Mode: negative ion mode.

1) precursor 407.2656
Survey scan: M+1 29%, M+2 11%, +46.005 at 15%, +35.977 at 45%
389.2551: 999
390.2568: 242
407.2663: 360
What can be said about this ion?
Best ion formula, uncertain: C20H39O8-. This scan alone may not settle the call. Confidence 0.79. RT 9.0 min.
Peak assignments: 389.2551 = C20H37O7- (loss of H2O) | 407.2663 = precursor

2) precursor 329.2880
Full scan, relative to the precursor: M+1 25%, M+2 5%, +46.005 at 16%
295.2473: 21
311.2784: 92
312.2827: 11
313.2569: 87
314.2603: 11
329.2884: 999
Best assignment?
Best ion formula, uncertain: C20H41OS-. This scan alone may not settle the call. Confidence 0.70. RT 9.0 min.
Peak assignments: 295.2473 = C19H35S- (loss of CH6O) | 311.2784 = C20H39S- (loss of H2O) | 313.2569 = C19H37OS- (loss of CH4) | 329.2884 = precursor

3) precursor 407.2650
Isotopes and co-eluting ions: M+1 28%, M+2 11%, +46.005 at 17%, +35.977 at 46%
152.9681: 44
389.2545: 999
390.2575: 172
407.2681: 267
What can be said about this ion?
The ion is C20H39O8-. This scan alone may not settle the call. Confidence 0.91. RT 9.0 min.
Peak assignments: 152.9681 = C2HO8- | 389.2545 = C20H37O7- (loss of H2O) | 407.2681 = precursor

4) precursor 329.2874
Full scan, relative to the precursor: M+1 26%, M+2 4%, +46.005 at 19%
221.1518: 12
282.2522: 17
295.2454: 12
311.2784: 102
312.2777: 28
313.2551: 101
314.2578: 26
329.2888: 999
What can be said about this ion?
Best ion formula, uncertain: C20H41OS-. This scan alone may not settle the call. RT 9.1 min.

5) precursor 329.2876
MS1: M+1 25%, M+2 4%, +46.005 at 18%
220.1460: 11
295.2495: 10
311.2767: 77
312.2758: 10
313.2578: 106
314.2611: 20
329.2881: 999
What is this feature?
Best ion formula, uncertain: C20H41OS-. This scan alone may not settle the call. Confidence 0.70. RT 9.1 min.
Peak assignments: 311.2767 = C20H39S- (loss of H2O) | 313.2578 = C19H37OS- (loss of CH4) | 329.2881 = precursor

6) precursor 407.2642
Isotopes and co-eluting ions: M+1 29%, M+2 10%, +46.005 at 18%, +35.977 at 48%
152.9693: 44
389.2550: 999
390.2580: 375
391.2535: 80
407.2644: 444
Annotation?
The ion is C20H39O8-. This scan alone may not settle the call. Confidence 0.91. RT 9.1 min.
Peak assignments: 389.2550 = C20H37O7- (loss of H2O) | 407.2644 = precursor

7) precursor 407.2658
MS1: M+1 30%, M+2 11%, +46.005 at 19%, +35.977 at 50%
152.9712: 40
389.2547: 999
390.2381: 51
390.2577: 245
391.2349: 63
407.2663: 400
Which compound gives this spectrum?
The ion is C20H39O8-. This scan alone may not settle the call. Confidence 0.91. RT 9.1 min.
Peak assignments: 389.2547 = C20H37O7- (loss of H2O) | 391.2349 = C19H35O8- (loss of CH4) | 407.2663 = precursor

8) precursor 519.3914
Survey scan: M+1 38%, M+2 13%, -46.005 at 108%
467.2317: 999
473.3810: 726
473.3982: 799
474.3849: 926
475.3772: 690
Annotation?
Best ion formula, uncertain: C28H55O8-. This scan alone may not settle the call. Much of the strong signal is not assigned to this ion. RT 9.1 min.

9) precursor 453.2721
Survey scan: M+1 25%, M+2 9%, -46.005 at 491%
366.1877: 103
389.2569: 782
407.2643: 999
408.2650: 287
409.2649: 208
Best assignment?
Best ion formula, uncertain: C21H41O10-. This ion alone may not settle the call. RT 9.2 min.

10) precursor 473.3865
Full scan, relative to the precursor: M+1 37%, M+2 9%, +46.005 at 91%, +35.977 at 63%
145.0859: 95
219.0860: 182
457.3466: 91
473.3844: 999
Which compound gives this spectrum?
Best ion formula, uncertain: C27H53O6-. This ion alone may not settle the call. RT 9.2 min.

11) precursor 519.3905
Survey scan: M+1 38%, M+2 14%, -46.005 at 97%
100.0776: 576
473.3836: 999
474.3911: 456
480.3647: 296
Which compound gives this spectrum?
The ion is C28H55O8-. This scan alone may not settle the call. Confidence 0.95. RT 9.2 min.
Peak assignments: 473.3836 = C27H53O6- (loss of CH2O2)

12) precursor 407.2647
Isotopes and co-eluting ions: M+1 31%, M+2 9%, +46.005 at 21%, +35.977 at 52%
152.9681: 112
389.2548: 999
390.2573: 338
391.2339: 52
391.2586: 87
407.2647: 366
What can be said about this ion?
The ion is C20H39O8-. This scan alone may not settle the call. Confidence 0.91. RT 9.2 min.
Peak assignments: 152.9681 = C2HO8- | 389.2548 = C20H37O7- (loss of H2O) | 391.2339 = C19H35O8- (loss of CH4) | 407.2647 = precursor

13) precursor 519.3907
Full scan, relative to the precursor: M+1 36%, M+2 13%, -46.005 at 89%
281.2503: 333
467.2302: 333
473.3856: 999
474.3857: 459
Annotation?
The ion is C28H55O8-. This scan alone may not settle the call. RT 9.2 min.

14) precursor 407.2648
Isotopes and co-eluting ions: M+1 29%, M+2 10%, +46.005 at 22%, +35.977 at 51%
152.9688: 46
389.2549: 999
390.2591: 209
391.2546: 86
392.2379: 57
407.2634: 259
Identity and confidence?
Best ion formula, uncertain: C24H39O3S-. This scan alone may not settle the call. RT 9.2 min.

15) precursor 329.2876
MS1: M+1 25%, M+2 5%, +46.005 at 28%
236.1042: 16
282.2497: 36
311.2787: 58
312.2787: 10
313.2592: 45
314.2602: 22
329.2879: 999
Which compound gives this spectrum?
Best ion formula, uncertain: C20H41OS-. This scan alone may not settle the call. RT 9.3 min.

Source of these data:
MS platform: Bruker timsTOF
Study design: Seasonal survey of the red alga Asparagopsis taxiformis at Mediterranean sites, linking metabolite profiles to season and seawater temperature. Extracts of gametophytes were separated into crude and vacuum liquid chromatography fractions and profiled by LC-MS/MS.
Run type: blank
Data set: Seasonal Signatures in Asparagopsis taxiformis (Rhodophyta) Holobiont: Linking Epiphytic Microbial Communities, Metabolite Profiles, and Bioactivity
